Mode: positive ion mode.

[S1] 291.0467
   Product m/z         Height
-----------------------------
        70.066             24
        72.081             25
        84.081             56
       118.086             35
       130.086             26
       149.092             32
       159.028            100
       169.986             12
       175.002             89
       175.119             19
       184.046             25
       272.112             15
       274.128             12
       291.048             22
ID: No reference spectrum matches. No confident formula. Fragments with one fitting formula: 84.081 C5H10N+, 72.081 C4H10N+, 70.066 C4H8N+. Commonly read as 84.081 (lysine or pipecolate immonium), 70.066 (proline immonium), though other structures fit. RT 18 s.

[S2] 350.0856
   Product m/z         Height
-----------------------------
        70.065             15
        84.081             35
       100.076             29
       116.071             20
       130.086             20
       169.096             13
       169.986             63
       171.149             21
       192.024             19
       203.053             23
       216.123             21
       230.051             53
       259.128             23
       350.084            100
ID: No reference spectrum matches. No confident formula. Fragments with one fitting formula: 116.071 C5H10NO2+, 84.081 C5H10N+, 70.065 C4H8N+. Commonly read as 84.081 (lysine or pipecolate immonium), 70.065 (proline immonium), though other structures fit. RT 18 s.

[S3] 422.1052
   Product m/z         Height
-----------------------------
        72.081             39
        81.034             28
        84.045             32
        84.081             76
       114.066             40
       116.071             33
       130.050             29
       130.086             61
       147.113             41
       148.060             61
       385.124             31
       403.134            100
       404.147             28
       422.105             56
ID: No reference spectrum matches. No confident formula. Fragments with one fitting formula: 130.050 C5H8NO3+, 116.071 C5H10NO2+, 84.081 C5H10N+, 84.045 C4H6NO+, 72.081 C4H10N+. Commonly read as 84.081 (lysine or pipecolate immonium), 84.045 (glutamate or glutamine fragment), though other structures fit. RT 20 s.

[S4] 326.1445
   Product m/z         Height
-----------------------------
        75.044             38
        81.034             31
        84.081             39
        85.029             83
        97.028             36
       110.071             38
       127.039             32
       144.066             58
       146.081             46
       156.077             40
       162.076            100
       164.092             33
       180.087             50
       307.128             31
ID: Ion C12H24NO9+, likely [M+H]+ of C12H23NO9; structure open. Estimated probability 0.89. RT 20 s.
Fragment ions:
180.087 = C6H14NO5+ (C6H10O4 lost)
164.092 = C6H14NO4+ (C6H10O5 lost)
162.076 = C6H12NO4+ (C6H12O5 lost)
146.081 = C6H12NO3+ (C6H12O6 lost)
144.066 = C6H10NO3+ (C6H14O6 lost)
127.039 = C6H7O3+ (C6H17NO6 lost)
97.028 = C5H5O2+
85.029 = C4H5O2+
84.081 = C5H10N+
81.034 = C5H5O+
75.044 = C3H7O2+
Possible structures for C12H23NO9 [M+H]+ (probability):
CC1OC(OC2C(N)C(O)OC(CO)C2O)C(O)C(O)C1O: 0.20
CC1OC(OC2C(O)OC(CO)C(O)C2N)C(O)C(O)C1O: 0.05
something else: 0.75

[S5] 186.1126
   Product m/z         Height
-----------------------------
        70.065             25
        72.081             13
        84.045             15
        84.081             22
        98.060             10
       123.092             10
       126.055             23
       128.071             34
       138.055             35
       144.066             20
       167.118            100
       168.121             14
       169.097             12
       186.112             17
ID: Ion C9H16NO3+, likely [M+H]+ of C9H15NO3; structure open. Estimated probability 0.74. RT 21 s.
Fragment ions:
186.112 = C9H16NO3+ (precursor)
144.066 = C6H10NO3+ (C3H6 lost)
138.055 = C7H8NO2+ (C2H8O lost)
128.071 = C6H10NO2+ (C3H6O lost)
126.055 = C6H8NO2+ (C3H8O lost)
98.060 = C5H8NO+ (C4H8O2 lost)
84.081 = C5H10N+ (C4H6O3 lost)
84.045 = C4H6NO+ (C5H10O2 lost)
72.081 = C4H10N+ (C5H6O3 lost)
70.065 = C4H8N+ (C5H8O3 lost)

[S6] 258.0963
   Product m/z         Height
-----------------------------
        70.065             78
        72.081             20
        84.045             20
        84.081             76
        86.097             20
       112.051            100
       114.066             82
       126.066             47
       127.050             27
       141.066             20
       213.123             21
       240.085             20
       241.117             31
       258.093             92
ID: Best ion formula, uncertain: C9H17NNaO6+. This ion alone may not settle the call. RT 21 s.

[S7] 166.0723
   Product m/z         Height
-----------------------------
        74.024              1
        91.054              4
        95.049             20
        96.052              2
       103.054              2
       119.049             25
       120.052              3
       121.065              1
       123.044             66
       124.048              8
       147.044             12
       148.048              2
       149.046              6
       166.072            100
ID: Best ion formula, uncertain: C6H8N5O+. RT 21 s.

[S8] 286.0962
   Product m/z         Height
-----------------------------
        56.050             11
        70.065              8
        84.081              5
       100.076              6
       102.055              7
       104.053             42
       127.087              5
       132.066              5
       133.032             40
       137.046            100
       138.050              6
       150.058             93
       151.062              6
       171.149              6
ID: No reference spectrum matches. No confident formula. Fragments with one fitting formula: 102.055 C4H8NO2+, 84.081 C5H10N+, 70.065 C4H8N+, 56.050 C3H6N+. RT 22 s.

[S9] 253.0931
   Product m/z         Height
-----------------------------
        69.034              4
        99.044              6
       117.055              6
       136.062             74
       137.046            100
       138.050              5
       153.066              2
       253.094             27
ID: [M+H]+ of C10H12N4O4; best candidate, uncertain: Deoxyinosine, O=c1[nH]cnc2c1ncn2C1CC(O)C(CO)O1. Estimated probability 0.61. RT 23 s.
Fragment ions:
253.094 = C10H13N4O4+ (precursor)
137.046 = C5H5N4O+ (C5H8O3 lost)
117.055 = C5H9O3+ (C5H4N4O lost)
99.044 = C5H7O2+ (C5H6N4O2 lost)
Possible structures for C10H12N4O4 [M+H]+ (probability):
Deoxyinosine, O=c1[nH]cnc2c1ncn2C1CC(O)C(CO)O1: 0.61
something else: 0.39

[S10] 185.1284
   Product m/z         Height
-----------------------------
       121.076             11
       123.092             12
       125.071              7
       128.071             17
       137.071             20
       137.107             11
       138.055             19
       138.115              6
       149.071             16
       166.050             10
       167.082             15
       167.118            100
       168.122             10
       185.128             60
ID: Ion C9H17N2O2+, likely [M+H]+ of C9H16N2O2; structure open. Estimated probability 0.82. RT 23 s.
Fragment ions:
185.128 = C9H17N2O2+ (precursor)
167.118 = C9H15N2O+ (H2O lost)
137.107 = C8H13N2+ (CH4O2 lost)
137.071 = C7H9N2O+ (C2H8O lost)
128.071 = C6H10NO2+ (C3H7N lost)
125.071 = C6H9N2O+ (C3H8O lost)
123.092 = C7H11N2+ (C2H6O2 lost)
121.076 = C7H9N2+ (C2H8O2 lost)

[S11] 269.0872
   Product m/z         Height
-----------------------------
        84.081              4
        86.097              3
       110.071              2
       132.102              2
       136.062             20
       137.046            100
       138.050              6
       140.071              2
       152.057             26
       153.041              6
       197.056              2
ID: [M+H]+ of C10H12N4O5, probably Inosine, O=c1nc[nH]c2c1ncn2C1OC(CO)C(O)C1O. Estimated probability 0.88. RT 24 s.
Fragment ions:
153.041 = C5H5N4O2+ (C5H8O3 lost)
137.046 = C5H5N4O+ from *n1cnc2c(=O)nc[nH]c21
Possible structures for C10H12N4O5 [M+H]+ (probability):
Inosine, O=c1nc[nH]c2c1ncn2C1OC(CO)C(O)C1O: 0.88
something else: 0.12

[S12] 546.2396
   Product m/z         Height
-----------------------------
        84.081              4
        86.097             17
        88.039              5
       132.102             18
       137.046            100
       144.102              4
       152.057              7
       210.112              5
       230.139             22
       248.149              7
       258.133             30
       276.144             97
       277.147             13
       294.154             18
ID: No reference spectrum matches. No confident formula. Fragments with one fitting formula: 88.039 C3H6NO2+, 86.097 C5H12N+. Commonly read as 86.097 (leucine or isoleucine immonium), though other structures fit. RT 26 s.

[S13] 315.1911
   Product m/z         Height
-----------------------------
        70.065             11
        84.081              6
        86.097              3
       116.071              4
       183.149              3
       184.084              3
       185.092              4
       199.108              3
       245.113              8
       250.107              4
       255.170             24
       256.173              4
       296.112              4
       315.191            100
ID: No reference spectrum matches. Ranked ion formulas (unconfirmed): C15H27N2O5+ (78% of fragment height). Neutral losses: C2H4O2 to 255.170, C5H8O4 to 183.149. Fragments with one fitting formula: 116.071 C5H10NO2+, 86.097 C5H12N+, 84.081 C5H10N+, 70.065 C4H8N+. Commonly read as 84.081 (lysine or pipecolate immonium), 70.065 (proline immonium), though other structures fit. RT 28 s.

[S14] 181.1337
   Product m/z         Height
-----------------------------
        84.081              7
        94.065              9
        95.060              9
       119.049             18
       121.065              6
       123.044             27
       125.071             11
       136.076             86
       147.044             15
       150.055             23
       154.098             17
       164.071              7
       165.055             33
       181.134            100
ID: Best ion formula, uncertain: C10H17N2O+. This scan alone may not settle the call. RT 29 s.

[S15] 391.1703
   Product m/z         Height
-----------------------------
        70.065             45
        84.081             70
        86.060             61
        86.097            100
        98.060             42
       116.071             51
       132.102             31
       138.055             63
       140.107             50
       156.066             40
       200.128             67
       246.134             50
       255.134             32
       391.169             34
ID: Best ion formula, uncertain: C16H27N2O9+. Estimated probability 0.70. RT 29 s.
Fragment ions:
391.169 = C16H27N2O9+ (precursor)
255.134 = C12H19N2O4+ (C4H8O5 lost)
246.134 = C11H20NO5+ (C5H7NO4 lost)
200.128 = C10H18NO3+ (C6H9NO6 lost)
156.066 = C7H10NO3+
140.107 = C8H14NO+
138.055 = C7H8NO2+
132.102 = C6H14NO2+
116.071 = C5H10NO2+
98.060 = C5H8NO+
86.097 = C5H12N+
86.060 = C4H8NO+
84.081 = C5H10N+
70.065 = C4H8N+

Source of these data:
Species: Mus musculus
MS platform: Q Exactive
Preparation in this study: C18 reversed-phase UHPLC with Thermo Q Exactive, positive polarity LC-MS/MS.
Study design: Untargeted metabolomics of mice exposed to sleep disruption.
Strain: C57BL/6N
Method: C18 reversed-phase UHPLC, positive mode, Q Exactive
Treatment: sleep disruption (group not specified)
Title: ONR MouseStudy
Tags: Sleep disruption
